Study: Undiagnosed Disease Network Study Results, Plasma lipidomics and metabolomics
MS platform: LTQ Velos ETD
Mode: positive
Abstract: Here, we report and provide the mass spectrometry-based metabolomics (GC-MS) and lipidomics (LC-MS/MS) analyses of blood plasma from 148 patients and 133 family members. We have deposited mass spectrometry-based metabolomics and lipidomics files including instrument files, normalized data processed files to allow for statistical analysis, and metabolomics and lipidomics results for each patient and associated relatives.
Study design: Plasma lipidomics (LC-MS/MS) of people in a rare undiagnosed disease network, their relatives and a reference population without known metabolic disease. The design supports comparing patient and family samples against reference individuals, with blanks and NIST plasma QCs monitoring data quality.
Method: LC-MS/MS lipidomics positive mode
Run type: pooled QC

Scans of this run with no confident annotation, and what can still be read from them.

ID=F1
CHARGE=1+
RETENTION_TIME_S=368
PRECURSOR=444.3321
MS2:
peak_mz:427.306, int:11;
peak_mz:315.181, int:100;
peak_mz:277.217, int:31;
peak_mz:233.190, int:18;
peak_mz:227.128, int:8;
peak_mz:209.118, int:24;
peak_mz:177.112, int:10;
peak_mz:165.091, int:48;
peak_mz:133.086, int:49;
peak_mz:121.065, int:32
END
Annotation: Likely CC(C)(C)CC(C)(C)c1ccc(OCCOCCOCCOCCOCCO)cc1 (C24H42O6, [M+NH4]+). Estimated probability 0.71.
Assigned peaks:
  121.065 C8H9O+
  165.091 C10H13O2+
  209.118 C12H17O3+
  227.128 C12H19O4+
  233.190 C16H25O+ (*CCOc1ccc(C(C)(C)CC(C)(C)C)cc1)
  315.181 C16H27O6+ (*c1ccc(OCCOCCOCCOCCOCCO)cc1)
  427.306 C24H43O6+
Structure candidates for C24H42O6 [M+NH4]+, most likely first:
  CC(C)(C)CC(C)(C)c1ccc(OCCOCCOCCOCCOCCO)cc1 0.71
  CCCCCC(C)(C)c1ccc(OCCOCCOCCOCCOCCO)cc1 0.04
  not listed 0.25

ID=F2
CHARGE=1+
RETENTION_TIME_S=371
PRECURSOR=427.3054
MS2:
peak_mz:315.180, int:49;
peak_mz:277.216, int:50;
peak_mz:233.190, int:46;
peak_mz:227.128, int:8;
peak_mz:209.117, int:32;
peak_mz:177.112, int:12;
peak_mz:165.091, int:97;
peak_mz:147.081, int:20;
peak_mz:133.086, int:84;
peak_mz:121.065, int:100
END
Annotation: Tentatively CC(C)(C)CC(C)(C)c1ccc(OCCOCCOCCOCCOCCO)cc1 (C24H42O6, [M+H]+). Class: Benzene and substituted derivatives. Estimated probability 0.69.
Assigned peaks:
  121.065 C8H9O+
  147.081 C10H11O+
  165.091 C10H13O2+
  209.117 C12H17O3+
  227.128 C12H19O4+
  233.190 C16H25O+
  277.216 C18H29O2+
  315.180 C16H27O6+
Structure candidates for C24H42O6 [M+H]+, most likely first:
  CC(C)(C)CC(C)(C)c1ccc(OCCOCCOCCOCCOCCO)cc1 0.69
  CCCCCC(C)(C)c1ccc(OCCOCCOCCOCCOCCO)cc1 0.04
  not listed 0.27

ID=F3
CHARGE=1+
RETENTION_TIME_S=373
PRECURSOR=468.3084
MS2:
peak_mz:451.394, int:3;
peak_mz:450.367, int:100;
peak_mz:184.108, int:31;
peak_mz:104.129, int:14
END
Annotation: Ion formula C22H47NO7P+; adduct and structure open. This scan alone may not settle the call. Much of the strong signal is not assigned to this ion.

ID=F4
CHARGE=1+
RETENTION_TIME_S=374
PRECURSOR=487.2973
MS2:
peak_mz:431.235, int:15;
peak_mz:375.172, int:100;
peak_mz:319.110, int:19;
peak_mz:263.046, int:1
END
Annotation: Tentatively CC(C)(C)c1cc2c(c(C(C)(C)C)c1)OP(=O)(O)Oc1c(cc(C(C)(C)C)cc1C(C)(C)C)C2 (C29H43O4P, [M+H]+). Class: Organic phosphoric acids and derivatives. Estimated probability 0.54.
Assigned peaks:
  319.110 C17H20O4P+
  375.172 C21H28O4P+
  431.235 C25H36O4P+
Structure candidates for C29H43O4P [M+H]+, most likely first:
  CC(C)(C)c1cc2c(c(C(C)(C)C)c1)OP(=O)(O)Oc1c(cc(C(C)(C)C)cc1C(C)(C)C)C2 0.54
  CC(C)(C)c1ccc2c(C(C)(C)C)c1Cc1c(C(C)(C)C)ccc(c1C(C)(C)C)OP(=O)(O)O2 0.04
  COP1(=O)Oc2c(cc(C(C)(C)C)cc2C(C)(C)C)-c2cc(C(C)(C)C)cc(C(C)(C)C)c2O1 0.04
  CC(C)(C)c1cc2c(c(C(C)(C)C)c1)Cc1c(cc(C(C)(C)C)cc1C(C)(C)C)OP(=O)(O)O2 0.04
  not listed 0.34

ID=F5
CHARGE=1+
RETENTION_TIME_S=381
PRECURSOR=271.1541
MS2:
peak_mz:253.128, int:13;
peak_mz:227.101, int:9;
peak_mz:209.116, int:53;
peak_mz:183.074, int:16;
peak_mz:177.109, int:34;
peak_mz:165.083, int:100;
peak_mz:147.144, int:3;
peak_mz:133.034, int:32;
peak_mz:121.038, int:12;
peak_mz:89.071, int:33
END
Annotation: Ion formula C14H23O5+; adduct and structure open. This scan alone may not settle the call. Much of the strong signal is not assigned to this ion.

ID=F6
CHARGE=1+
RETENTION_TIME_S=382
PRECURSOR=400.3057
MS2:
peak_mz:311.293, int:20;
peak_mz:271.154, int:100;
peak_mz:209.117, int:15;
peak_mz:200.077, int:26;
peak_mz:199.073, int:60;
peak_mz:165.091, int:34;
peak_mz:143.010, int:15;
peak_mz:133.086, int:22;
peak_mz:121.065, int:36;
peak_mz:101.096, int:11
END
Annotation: Likely Triton X-45(n=4), CC(C)(C)CC(C)(C)c1ccc(OCCOCCOCCOCCO)cc1 (C22H38O5, [M+NH4]+). Estimated probability 0.71.
Assigned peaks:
  101.096 C6H13O+
  121.065 C8H9O+
  165.091 C10H13O2+
  209.117 C12H17O3+
  271.154 C14H23O5+ (*c1ccc(OCCOCCOCCOCCO)cc1)
  311.293 C20H39O2+
Structure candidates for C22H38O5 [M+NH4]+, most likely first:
  Triton X-45(n=4), CC(C)(C)CC(C)(C)c1ccc(OCCOCCOCCOCCO)cc1 0.71
  not listed 0.29

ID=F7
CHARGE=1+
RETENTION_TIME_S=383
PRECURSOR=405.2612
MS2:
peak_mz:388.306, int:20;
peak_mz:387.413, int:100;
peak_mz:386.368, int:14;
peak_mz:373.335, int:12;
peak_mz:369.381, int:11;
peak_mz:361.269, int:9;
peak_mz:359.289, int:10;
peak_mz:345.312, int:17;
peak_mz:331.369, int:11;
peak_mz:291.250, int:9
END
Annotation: Ion formula C22H38NaO5+; adduct and structure open. This ion alone may not settle the call.

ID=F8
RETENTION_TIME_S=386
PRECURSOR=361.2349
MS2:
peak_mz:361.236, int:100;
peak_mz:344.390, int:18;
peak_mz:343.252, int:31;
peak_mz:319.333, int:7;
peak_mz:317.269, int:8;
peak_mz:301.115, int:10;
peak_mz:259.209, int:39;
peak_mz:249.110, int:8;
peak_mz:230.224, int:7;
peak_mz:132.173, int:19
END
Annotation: Ion formula C20H34NaO4+; adduct and structure open. This ion alone may not settle the call. Much of the strong signal is not assigned to this ion.

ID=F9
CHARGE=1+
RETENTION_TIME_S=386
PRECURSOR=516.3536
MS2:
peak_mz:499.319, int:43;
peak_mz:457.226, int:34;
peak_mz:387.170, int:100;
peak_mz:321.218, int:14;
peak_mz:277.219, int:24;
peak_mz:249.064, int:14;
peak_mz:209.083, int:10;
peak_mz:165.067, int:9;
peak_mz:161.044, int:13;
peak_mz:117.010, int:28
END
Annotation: Ion formula C27H50NO8+; adduct and structure open. This scan alone may not settle the call. Much of the strong signal is not assigned to this ion.

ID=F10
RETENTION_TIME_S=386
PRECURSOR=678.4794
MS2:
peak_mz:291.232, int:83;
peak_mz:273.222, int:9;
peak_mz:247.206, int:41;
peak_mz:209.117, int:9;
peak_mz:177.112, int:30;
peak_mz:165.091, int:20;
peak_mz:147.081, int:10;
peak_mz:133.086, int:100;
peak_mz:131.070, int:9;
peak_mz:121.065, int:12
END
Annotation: [M+NH4]+ of C35H64O11; a weak lead is CCCCCCCCCc1ccc(OCCOCCOCCOCCOCCOCCOCCOCCOCCOCCO)cc1 or something close to it. Class: Phenol ethers. Estimated probability 0.53.
Assigned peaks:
  121.065 C8H9O+
  131.070 C6H11O3+
  133.086 C6H13O3+
  147.081 C10H11O+
  165.091 C10H13O2+
  177.112 C8H17O4+
  209.117 C12H17O3+
  247.206 C17H27O+
  273.222 C19H29O+
  291.232 C19H31O2+
Structure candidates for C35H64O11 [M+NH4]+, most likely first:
  CCCCCCCCCc1ccc(OCCOCCOCCOCCOCCOCCOCCOCCOCCOCCO)cc1 0.34
  CC(C)CC(C)CC(C)c1ccc(OCCOCCOCCOCCOCCOCCOCCOCCOCCOCCO)cc1 0.06
  CCC(C)CCC(CC)c1ccc(OCCOCCOCCOCCOCCOCCOCCOCCOCCOCCO)cc1 0.06
  CCCCCCC(C)(C)c1ccc(OCCOCCOCCOCCOCCOCCOCCOCCOCCOCCO)cc1 0.04
  CC(C)CCCCCCc1ccc(OCCOCCOCCOCCOCCOCCOCCOCCOCCOCCO)cc1 0.03
  not listed 0.47

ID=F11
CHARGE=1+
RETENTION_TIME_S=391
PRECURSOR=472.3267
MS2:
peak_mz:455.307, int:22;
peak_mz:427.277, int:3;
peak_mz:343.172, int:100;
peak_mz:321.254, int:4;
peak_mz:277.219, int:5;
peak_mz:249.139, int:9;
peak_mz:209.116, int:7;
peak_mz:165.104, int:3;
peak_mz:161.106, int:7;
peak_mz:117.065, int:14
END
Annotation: Ion formula C25H46NO7+; adduct and structure open. This scan alone may not settle the call.

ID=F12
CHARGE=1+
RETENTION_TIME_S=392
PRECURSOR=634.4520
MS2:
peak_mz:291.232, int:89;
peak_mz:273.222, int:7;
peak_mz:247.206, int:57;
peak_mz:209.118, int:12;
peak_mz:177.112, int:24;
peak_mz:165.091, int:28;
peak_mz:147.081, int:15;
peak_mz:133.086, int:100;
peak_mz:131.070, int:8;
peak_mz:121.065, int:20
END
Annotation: Tentatively Nonoxynol-9, CCCCCCCCCc1ccc(OCCOCCOCCOCCOCCOCCOCCOCCOCCO)cc1 (C33H60O10, [M+NH4]+). Class: Phenol ethers. Estimated probability 0.52.
Assigned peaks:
  121.065 C8H9O+
  131.070 C6H11O3+
  133.086 C6H13O3+
  147.081 C10H11O+
  165.091 C10H13O2+
  177.112 C8H17O4+
  209.118 C12H17O3+
  247.206 C17H27O+
  273.222 C19H29O+
  291.232 C19H31O2+
Structure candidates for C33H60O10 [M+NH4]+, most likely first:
  Nonoxynol-9, CCCCCCCCCc1ccc(OCCOCCOCCOCCOCCOCCOCCOCCOCCO)cc1 0.52
  CCC(C)CCC(CC)c1ccc(OCCOCCOCCOCCOCCOCCOCCOCCOCCO)cc1 0.07
  CCC(C)CC(C)(CC)c1ccc(OCCOCCOCCOCCOCCOCCOCCOCCOCCO)cc1 0.06
  CCCCCCC(C)(C)c1ccc(OCCOCCOCCOCCOCCOCCOCCOCCOCCO)cc1 0.05
  not listed 0.30

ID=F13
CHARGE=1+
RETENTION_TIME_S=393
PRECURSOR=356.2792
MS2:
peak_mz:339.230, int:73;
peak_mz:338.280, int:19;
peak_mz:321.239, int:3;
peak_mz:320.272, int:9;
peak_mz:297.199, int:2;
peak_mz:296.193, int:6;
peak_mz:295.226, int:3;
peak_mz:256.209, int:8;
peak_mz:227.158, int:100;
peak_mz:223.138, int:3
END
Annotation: Ion formula C20H38NO4+; adduct and structure open. This scan alone may not settle the call. Much of the strong signal is not assigned to this ion.

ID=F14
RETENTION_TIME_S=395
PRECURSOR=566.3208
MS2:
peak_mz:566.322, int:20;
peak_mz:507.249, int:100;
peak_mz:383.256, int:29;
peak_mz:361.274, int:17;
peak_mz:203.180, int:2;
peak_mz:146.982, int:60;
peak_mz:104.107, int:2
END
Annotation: Probably LPC 20:4, C28H50NO7P, as [M+Na]+. Estimated probability 0.89.
Assigned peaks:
  146.982 C2H5NaO4P+
  361.274 C23H37O3+
  507.249 C25H41NaO7P+
  566.322 precursor

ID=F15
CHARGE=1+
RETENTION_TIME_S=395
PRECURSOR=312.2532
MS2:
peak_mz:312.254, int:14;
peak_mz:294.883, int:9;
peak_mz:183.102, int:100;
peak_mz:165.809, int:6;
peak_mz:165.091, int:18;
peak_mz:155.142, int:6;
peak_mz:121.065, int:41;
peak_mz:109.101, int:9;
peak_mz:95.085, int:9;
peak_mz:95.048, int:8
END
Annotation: Likely NP-40, CC(C)(C)CC(C)(C)c1ccc(OCCOCCO)cc1 (C18H30O3, [M+NH4]+). Estimated probability 0.74.
Assigned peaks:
  95.048 C6H7O+
  95.085 C7H11+
  109.101 C8H13+
  121.065 C8H9O+
  155.142 C10H19O+
  165.091 C10H13O2+
  183.102 C10H15O3+ (*c1ccc(OCCOCCO)cc1)
  312.254 precursor
Structure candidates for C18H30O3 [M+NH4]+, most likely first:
  NP-40, CC(C)(C)CC(C)(C)c1ccc(OCCOCCO)cc1 0.74
  not listed 0.26

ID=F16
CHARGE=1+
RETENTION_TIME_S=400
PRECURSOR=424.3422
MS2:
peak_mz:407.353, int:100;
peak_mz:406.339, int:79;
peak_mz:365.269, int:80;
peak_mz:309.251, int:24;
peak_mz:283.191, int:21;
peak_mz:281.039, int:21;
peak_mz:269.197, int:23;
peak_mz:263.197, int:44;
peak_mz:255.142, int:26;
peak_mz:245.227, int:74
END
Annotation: Best ion formula, uncertain: C25H46NO4+.

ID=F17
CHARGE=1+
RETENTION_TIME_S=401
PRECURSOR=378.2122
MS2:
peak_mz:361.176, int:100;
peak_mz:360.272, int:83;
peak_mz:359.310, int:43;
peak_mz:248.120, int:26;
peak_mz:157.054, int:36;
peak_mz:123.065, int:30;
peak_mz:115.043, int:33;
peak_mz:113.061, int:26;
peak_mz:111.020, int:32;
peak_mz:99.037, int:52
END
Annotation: Fragments with one fitting formula: 123.065 C4H11O4+. Formula: undetermined. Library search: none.

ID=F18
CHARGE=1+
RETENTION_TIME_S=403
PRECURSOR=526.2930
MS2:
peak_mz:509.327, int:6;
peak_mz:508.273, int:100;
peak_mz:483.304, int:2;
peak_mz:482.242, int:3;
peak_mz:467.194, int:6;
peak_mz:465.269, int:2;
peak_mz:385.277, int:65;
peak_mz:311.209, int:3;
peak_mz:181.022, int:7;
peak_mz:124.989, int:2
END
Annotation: Best ion formula, uncertain: C27H45NO7P+. This scan alone may not settle the call.

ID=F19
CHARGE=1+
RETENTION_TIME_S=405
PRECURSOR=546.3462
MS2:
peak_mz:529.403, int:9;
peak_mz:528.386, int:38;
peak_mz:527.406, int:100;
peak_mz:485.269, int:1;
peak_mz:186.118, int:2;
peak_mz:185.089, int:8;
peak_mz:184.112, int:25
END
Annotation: Best ion formula, uncertain: C28H51NO7P+. What was isolated is the M+2 isotope of that ion.

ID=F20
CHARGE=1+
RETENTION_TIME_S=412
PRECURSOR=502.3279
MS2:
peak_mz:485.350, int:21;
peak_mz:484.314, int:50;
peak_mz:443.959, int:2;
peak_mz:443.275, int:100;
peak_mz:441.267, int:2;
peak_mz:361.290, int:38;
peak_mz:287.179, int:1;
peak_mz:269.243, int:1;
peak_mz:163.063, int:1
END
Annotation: Best ion formula, uncertain: C26H49NO6P+. This scan alone may not settle the call.

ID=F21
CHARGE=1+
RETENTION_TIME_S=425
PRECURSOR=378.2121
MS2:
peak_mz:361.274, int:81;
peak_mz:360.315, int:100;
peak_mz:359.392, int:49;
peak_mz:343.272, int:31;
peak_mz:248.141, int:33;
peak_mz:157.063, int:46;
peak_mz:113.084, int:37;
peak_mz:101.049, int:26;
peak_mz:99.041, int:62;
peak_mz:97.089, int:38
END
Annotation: Best ion formula, uncertain: C17H32NO8+. This scan alone may not settle the call. Much of the strong signal is not assigned to this ion.

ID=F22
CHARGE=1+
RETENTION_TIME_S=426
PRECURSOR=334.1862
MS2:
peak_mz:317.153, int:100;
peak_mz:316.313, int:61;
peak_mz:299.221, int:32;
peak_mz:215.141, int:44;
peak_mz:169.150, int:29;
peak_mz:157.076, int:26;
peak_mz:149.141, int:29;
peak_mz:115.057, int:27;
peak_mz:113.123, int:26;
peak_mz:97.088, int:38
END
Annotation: Ion formula C15H28NO7+; adduct and structure open. This scan alone may not settle the call. Much of the strong signal is not assigned to this ion.

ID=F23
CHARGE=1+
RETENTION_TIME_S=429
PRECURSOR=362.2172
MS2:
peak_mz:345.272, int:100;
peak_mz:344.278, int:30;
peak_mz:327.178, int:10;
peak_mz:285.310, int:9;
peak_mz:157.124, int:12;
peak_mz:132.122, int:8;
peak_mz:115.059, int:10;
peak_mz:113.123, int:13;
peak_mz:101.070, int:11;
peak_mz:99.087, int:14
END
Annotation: Ion formula C17H32NO7+; adduct and structure open. This scan alone may not settle the call. Much of the strong signal is not assigned to this ion.

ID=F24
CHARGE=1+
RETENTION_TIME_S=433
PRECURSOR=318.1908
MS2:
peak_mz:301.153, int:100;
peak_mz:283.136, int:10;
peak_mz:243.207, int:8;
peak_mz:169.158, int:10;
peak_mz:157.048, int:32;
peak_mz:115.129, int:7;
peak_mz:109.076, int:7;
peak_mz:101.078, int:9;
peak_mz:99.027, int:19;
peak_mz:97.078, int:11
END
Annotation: Ion formula C15H28NO6+; adduct and structure open. This scan alone may not settle the call.

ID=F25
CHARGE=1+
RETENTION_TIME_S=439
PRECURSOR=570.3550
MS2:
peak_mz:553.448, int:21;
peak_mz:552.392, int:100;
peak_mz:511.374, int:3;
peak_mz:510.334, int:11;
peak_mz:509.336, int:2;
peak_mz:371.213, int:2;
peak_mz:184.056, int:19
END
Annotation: Ion formula C30H53NO7P+; adduct and structure open. This scan alone may not settle the call. Much of the strong signal is not assigned to this ion.

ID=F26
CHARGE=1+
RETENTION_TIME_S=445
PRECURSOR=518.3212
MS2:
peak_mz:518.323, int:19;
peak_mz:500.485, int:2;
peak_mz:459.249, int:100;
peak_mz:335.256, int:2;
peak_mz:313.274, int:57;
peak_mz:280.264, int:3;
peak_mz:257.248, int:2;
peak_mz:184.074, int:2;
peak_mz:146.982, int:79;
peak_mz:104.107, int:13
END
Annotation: A weak lead: LPC 16:0, C24H50NO7P, [M+Na]+. Estimated probability 0.64.
Assigned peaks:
  104.107 C5H14NO+
  146.982 C2H5NaO4P+
  313.274 C19H37O3+
  459.249 C21H41NaO7P+
  518.323 precursor

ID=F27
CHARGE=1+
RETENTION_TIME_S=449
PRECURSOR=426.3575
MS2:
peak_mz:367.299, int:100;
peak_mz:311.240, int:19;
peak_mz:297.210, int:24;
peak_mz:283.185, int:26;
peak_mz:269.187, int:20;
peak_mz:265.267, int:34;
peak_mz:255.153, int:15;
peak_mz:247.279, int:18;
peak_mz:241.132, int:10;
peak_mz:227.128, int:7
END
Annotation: Best ion formula, uncertain: C25H48NO4+. This scan alone may not settle the call. Much of the strong signal is not assigned to this ion.

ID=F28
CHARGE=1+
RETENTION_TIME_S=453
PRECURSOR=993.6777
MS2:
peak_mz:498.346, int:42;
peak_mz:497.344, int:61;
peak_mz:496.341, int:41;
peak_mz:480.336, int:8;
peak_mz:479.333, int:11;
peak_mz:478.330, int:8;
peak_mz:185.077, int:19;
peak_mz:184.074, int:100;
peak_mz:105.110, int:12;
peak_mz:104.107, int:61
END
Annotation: Best ion formula, uncertain: C48H101N2O14P2+. What was isolated is the M+2 isotope of that ion. Estimated probability 0.87.

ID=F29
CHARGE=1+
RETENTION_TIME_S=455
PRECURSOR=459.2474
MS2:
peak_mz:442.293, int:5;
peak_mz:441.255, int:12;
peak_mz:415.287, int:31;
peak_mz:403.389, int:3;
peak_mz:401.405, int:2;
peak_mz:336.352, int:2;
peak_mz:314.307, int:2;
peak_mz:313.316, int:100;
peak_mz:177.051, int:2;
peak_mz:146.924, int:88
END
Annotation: Best ion formula, uncertain: C21H41NaO7P+. This scan alone may not settle the call.

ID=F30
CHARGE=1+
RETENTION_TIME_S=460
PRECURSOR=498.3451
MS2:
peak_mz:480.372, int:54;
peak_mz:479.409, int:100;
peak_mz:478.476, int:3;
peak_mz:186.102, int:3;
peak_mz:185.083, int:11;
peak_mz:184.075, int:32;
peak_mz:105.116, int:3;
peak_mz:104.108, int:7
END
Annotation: Best ion formula, uncertain: C24H51NO7P+. What was isolated is the M+2 isotope of that ion.

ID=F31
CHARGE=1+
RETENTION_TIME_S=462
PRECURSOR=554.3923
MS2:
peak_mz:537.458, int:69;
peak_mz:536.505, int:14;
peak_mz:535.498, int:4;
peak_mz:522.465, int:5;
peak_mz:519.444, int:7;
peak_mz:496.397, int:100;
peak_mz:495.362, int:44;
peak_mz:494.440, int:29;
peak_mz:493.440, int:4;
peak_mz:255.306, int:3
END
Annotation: Best ion formula, uncertain: C26H57N3O7P+. This scan alone may not settle the call.

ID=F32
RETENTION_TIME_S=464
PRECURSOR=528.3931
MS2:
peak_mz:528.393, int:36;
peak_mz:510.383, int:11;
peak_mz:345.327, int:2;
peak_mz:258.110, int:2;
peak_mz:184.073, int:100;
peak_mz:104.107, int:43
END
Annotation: Losses from the precursor: H2O to 510.383. Fragments with one fitting formula: 104.107 C5H14NO+. Commonly read as 104.107 (choline), though other structures fit. Formula: undetermined. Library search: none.

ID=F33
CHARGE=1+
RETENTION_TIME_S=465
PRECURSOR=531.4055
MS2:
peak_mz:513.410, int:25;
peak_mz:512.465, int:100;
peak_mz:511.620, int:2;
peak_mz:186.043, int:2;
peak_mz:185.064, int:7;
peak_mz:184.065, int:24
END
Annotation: Best ion formula, uncertain: C33H55O5+. This scan alone may not settle the call. Much of the strong signal is not assigned to this ion.

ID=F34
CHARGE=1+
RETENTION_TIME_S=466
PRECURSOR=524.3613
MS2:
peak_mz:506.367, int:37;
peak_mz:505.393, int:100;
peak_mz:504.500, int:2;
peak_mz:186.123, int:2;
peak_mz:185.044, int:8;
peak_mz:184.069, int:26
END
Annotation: Ion formula C26H53NO7P+; adduct and structure open. What was isolated is the M+2 isotope of that ion.
